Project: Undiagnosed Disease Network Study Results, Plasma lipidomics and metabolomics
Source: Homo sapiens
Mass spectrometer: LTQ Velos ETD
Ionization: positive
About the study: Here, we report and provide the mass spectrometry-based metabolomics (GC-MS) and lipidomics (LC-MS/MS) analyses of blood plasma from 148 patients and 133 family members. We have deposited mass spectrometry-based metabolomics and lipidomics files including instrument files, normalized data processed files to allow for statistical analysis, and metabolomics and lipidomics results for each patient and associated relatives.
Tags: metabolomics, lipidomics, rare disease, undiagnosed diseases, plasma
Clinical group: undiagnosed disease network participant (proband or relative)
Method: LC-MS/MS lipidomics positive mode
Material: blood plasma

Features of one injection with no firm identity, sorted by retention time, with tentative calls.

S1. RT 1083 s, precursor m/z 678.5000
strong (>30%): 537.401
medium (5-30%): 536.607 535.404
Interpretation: Reads as inorganic or metal-containing ion. This scan alone may not settle the call. Estimated probability 0.77.

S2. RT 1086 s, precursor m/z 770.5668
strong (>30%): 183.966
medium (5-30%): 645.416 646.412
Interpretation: Best ion formula, uncertain: C43H81NO8P+. This scan alone may not settle the call. Some main peaks are unassigned, so the spectrum may be mixed.

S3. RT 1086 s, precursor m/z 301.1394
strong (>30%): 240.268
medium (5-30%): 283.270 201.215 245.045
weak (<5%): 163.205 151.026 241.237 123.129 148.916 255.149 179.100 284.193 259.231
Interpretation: Ion formula C16H22NaO4+; adduct and structure open. Another ion of the same compound would help confirm this.

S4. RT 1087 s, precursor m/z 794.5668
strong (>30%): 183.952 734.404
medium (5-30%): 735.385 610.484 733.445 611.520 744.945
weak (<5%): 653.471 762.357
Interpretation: Best ion formula, uncertain: C45H81NO8P+. This scan alone may not settle the call. Some main peaks are unassigned, so the spectrum may be mixed.

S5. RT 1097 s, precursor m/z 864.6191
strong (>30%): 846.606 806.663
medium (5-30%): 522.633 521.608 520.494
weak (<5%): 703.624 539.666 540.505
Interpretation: Best ion formula, uncertain: C46H88NO13+. What was isolated is the M+2 isotope of that ion.

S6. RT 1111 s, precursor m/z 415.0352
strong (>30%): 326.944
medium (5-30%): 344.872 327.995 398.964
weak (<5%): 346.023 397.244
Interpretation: Reads as inorganic or metal-containing ion. This scan alone may not settle the call. Estimated probability 0.78.

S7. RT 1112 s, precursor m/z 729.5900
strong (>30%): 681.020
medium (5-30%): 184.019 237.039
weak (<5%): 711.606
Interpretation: Best ion formula, uncertain: C41H82N2O6P+. This scan alone may not settle the call. Some main peaks are unassigned, so the spectrum may be mixed.

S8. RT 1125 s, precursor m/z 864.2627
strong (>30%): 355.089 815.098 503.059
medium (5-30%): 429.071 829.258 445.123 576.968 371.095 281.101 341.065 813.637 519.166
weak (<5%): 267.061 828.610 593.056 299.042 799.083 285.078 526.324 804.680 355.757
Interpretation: Reads as siloxane background ion. This scan alone may not settle the call. Estimated probability 0.93.

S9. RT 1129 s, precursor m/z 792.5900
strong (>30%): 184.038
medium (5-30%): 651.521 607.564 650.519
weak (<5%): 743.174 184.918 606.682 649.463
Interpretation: Assigned ions: 607.564 C39H75O4+, 184.038 C11H6NO2+. Best ion formula, uncertain: C46H83NO7P+. Estimated probability 0.81.

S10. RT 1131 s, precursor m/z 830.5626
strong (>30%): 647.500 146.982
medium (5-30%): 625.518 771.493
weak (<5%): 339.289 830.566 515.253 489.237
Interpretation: Fragment formulas: 771.493 C43H73NaO8P+, 146.982 C2H5NaO4P+. Ion C46H82NNaO8P+, likely [M+Na]+ of C46H82NO8P; structure open. Likely class: Glycerophospholipids. Estimated probability 0.78.

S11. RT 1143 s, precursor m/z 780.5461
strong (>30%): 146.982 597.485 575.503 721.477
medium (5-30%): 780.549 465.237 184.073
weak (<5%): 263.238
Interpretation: Main product ions: 575.503 C37H67O4+, 146.982 C2H5NaO4P+. Ion C42H80NNaO8P+, likely [M+Na]+ of C42H80NO8P; structure open. Likely class: Glycerophospholipids. Estimated probability 0.83.

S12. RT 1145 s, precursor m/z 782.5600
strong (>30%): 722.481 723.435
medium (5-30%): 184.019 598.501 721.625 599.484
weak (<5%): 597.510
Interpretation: Best ion formula, uncertain: C42H82NNaO8P+. This scan alone may not settle the call.

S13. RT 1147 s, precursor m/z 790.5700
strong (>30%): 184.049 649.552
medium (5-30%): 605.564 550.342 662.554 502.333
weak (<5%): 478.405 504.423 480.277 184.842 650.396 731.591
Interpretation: Best ion formula, uncertain: C46H81NO7P+. Estimated probability 0.52.

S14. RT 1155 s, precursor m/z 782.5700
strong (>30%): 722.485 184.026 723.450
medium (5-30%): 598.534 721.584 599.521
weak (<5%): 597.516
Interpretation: Best ion formula, uncertain: C44H81NO8P+. This scan alone may not settle the call.

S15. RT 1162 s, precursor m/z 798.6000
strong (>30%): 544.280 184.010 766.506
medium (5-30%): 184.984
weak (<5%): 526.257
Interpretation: Best ion formula, uncertain: C45H85NO8P+. This scan alone may not settle the call. Some main peaks are unassigned, so the spectrum may be mixed.
